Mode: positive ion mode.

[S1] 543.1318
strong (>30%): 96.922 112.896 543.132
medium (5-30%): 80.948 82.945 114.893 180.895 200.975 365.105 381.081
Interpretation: Ion formula probably C21H28NaO15+. A better scan would help confirm this. RT 18 s.

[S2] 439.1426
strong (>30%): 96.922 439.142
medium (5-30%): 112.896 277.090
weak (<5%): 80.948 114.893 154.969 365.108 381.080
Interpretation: Likely formula C15H28O13 ([M+Na]+, ion C15H28NaO13+). RT 18 s.

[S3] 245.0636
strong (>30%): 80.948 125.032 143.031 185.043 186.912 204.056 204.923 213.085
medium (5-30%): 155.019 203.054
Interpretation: Losses from the precursor: C2H2O to 203.054, C2H4O2 to 185.043. No formula scored well. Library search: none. RT 18 s.

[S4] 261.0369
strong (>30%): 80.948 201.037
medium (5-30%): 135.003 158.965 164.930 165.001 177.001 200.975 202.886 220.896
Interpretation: Ion formula probably C11H10NaO6+. This ion alone may not settle the call. RT 18 s.

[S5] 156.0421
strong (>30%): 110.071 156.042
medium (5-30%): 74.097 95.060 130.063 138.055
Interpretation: No formula scored well. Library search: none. RT 19 s.

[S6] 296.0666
strong (>30%): 104.107 [C5H14NO+ choline] 236.994 296.068 [C8H20KNO6P+ (precursor)]
medium (5-30%): 80.948 86.096 [C5H12N+] 164.920 180.893 180.904 256.864
weak (<5%): 238.852
Interpretation: [M+K]+ of C8H20NO6P, probably Glycero-3-phosphocholine, C[N+](C)(C)CCOP(=O)([O-])OCC(O)CO. Likely class: Glycerophospholipids. Confidence 0.88. RT 19 s.
Chance of each structure for C8H20NO6P [M+K]+: Glycero-3-phosphocholine, C[N+](C)(C)CCOP(=O)([O-])OCC(O)CO: 0.88; not listed: 0.12

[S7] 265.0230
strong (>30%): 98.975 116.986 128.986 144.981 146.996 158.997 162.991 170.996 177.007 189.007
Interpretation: Reads as calcium adduct ion (CaC7H13O8+). Confidence 0.97. RT 21 s.

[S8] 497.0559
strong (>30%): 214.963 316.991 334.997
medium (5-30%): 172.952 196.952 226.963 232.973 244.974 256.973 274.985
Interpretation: Likely inorganic or metal-containing ion. Confidence 0.80. RT 22 s.

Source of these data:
Species: Homo sapiens
Acquired on: Q Exactive
Study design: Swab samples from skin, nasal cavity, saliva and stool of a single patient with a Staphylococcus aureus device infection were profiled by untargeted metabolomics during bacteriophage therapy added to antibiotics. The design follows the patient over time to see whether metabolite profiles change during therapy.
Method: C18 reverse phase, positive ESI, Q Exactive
Material: skin swab
Treatment: bacteriophage therapy with antibiotics
Extract: ethanol-water (1:1)
Clinical group: Staphylococcus aureus device infection
Time: day 7
Project: Bacteriophage
